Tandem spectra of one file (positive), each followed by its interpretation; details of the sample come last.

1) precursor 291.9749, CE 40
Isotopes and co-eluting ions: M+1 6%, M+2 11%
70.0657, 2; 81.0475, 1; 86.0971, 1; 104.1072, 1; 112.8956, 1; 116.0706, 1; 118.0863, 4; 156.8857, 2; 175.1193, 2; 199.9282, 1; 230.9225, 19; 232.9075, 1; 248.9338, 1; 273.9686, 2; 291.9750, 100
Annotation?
Likely inorganic or metal-containing ion. Retention 1.3 min.

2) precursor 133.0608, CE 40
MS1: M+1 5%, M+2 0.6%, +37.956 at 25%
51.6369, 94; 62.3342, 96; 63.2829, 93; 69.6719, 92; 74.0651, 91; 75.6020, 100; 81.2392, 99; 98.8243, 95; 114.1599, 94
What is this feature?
Composition C4H9N2O3+; not identified further. A better scan would help confirm this. Much of the strong signal is not assigned to this ion. Retention 1.3 min.

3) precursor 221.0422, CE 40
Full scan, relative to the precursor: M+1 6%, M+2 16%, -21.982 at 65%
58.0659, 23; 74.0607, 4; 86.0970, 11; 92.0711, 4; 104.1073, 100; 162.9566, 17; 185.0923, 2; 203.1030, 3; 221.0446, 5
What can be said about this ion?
Small ions: 58.0659 C3H8N+. Retention 1.3 min.

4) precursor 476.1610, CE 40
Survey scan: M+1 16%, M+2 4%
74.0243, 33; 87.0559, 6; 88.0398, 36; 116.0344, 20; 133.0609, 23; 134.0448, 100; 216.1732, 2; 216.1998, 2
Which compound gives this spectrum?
Small ions: 116.0344 C4H6NO3+, 88.0398 C3H6NO2+, 87.0559 C3H7N2O+, 74.0243 C2H4NO2+. Retention 1.3 min.

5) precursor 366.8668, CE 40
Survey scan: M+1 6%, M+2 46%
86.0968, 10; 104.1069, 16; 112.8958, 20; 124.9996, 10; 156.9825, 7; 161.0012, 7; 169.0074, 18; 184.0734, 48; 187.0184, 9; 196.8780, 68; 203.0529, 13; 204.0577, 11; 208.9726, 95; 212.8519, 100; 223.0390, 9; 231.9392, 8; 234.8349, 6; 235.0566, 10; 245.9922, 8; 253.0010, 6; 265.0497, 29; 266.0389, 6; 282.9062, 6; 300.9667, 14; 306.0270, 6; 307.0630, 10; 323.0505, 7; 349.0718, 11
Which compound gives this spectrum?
Small ions: 104.1069 C5H14NO+, 86.0968 C5H12N+. Retention 1.3 min.

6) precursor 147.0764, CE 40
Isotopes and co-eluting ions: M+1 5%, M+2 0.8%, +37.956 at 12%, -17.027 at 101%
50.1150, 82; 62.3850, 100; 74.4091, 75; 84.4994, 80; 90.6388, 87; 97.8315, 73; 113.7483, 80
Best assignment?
Composition C5H11N2O3+; not identified further. A better scan would help confirm this. Much of the strong signal is not assigned to this ion. Retention 1.3 min.

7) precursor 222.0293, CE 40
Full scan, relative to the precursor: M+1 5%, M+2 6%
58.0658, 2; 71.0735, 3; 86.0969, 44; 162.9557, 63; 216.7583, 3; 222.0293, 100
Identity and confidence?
Likely formula C5H14NO4P ([M+K]+, ion C5H14KNO4P+). Retention 1.3 min.
Annotated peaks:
86.0969 = C5H12N+
162.9557 = C2H5KO4P+ (loss of C3H9N)
222.0293 = C5H14KNO4P+ (precursor)
Possible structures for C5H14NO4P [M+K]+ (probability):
Phosphocholine, C[N+](C)(C)CCOP(=O)([O-])O (0.32)
other (0.68)

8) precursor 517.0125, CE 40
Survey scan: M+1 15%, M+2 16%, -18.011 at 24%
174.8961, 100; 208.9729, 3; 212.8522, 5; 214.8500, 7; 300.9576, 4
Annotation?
Likely inorganic or metal-containing ion. Retention 1.3 min.

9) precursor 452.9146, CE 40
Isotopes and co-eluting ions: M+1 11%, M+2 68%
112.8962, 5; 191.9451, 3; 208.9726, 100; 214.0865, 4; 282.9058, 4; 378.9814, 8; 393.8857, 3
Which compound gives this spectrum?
Likely inorganic or metal-containing ion. Retention 1.3 min.

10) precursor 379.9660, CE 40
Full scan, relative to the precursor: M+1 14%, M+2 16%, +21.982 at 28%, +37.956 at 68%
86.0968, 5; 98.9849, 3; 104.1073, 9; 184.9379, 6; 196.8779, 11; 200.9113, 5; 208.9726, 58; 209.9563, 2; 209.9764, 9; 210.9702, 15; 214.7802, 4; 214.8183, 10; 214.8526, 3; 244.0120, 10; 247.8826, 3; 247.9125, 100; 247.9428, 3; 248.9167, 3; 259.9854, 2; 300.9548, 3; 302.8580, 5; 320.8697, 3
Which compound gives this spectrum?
Likely inorganic or metal-containing ion. Retention 1.3 min.

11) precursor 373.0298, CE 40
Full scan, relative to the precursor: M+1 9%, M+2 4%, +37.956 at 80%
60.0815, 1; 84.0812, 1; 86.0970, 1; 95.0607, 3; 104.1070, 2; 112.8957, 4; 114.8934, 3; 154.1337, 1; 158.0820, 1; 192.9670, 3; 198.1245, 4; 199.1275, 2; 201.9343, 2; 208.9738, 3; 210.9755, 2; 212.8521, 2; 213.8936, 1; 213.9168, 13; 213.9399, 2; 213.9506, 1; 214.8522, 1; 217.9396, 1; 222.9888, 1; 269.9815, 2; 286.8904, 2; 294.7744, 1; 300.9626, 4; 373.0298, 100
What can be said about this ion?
Composition C9H19KO11P+; not identified further. This ion alone may not settle the call. Retention 1.3 min.

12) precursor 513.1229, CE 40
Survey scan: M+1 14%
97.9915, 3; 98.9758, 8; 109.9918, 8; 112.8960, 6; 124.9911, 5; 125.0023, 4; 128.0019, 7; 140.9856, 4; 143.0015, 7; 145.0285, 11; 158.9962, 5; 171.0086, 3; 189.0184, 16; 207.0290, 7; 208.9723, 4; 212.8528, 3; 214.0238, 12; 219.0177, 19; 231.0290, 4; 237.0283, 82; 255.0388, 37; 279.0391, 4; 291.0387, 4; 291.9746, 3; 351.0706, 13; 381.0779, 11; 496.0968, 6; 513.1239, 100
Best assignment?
Mass differences fit C6H10O5 to 351.0706, C12H20O10 to 189.0184. Formula candidates: C16H26N4O13P+ (92% of fragment height). Top candidate: [M+H]+ of C16H25N4O13P. If C16H26N4O13P+: peaks explained: 496.0968 C16H23N3O13P+, 291.0387 C9H12N2O7P+, 279.0391 C8H12N2O7P+, 255.0388 C6H12N2O7P+, 237.0283 C6H10N2O6P+, 219.0177 C6H8N2O5P+, 214.0238 C3H9N3O6P+, 158.9962 C4H4N2O3P+. Retention 1.3 min.

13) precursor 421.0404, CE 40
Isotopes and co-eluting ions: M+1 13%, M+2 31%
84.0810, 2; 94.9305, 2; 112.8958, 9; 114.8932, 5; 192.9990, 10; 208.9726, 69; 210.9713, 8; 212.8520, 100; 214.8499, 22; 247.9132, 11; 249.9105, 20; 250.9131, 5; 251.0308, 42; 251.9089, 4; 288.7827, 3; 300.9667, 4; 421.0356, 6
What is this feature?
Likely inorganic or metal-containing ion. Retention 1.3 min.

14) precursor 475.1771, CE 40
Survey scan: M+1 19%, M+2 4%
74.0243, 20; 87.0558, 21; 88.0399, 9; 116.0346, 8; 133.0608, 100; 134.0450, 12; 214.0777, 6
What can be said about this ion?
Small ions: 116.0346 C4H6NO3+, 88.0399 C3H6NO2+, 87.0558 C3H7N2O+, 74.0243 C2H4NO2+. Retention 1.3 min.

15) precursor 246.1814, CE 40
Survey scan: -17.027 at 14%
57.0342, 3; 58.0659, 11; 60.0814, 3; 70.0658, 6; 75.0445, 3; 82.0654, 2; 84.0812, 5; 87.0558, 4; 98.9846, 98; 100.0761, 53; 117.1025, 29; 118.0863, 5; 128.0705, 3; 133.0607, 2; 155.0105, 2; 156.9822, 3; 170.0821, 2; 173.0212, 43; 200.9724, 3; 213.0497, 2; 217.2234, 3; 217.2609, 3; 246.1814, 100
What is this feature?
Composition C11H24N3O3+; not identified further. A better scan would help confirm this. Retention 1.3 min.

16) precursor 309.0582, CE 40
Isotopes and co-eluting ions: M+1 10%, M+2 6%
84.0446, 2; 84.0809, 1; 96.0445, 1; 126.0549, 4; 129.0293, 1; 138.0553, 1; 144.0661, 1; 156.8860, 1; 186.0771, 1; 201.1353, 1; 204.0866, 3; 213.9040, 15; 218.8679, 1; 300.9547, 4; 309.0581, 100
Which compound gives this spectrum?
Small ions: 144.0661 C6H10NO3+, 138.0553 C7H8NO2+, 84.0809 C5H10N+, 84.0446 C4H6NO+. Retention 1.3 min.

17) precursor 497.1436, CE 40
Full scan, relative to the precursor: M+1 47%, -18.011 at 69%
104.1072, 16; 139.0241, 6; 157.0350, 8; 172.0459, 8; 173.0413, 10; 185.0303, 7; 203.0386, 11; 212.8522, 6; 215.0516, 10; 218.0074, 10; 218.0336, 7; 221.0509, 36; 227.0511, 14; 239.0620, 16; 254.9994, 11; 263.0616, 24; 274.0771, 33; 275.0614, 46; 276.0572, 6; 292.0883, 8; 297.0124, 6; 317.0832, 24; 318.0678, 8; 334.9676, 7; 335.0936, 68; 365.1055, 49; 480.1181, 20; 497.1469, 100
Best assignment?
Mass differences fit NH3 to 480.1181, C6H10O5 to 335.0936. Small ions: 104.1072 C5H14NO+. Retention 1.3 min.

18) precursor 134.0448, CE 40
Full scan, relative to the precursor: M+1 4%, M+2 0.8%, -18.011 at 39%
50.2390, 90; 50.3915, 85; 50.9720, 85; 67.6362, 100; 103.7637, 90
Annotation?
Composition C4H8NO4+; not identified further. A better scan would help confirm this. Much of the strong signal is not assigned to this ion. Retention 1.3 min.

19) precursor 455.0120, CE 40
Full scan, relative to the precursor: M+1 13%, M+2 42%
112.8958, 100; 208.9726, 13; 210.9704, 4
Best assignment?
Likely inorganic or metal-containing ion. Retention 1.3 min.

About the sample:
Organism: Triticum aestivum
Acquired on: Thermo Q Exactive HF-X Orbitrap
This injection: method: positive polarity, C18; strain: Zhengmai 7698; extract: 80% methanol; material: grain; sample source: wheat grains; cultivar: ZM7698
Project: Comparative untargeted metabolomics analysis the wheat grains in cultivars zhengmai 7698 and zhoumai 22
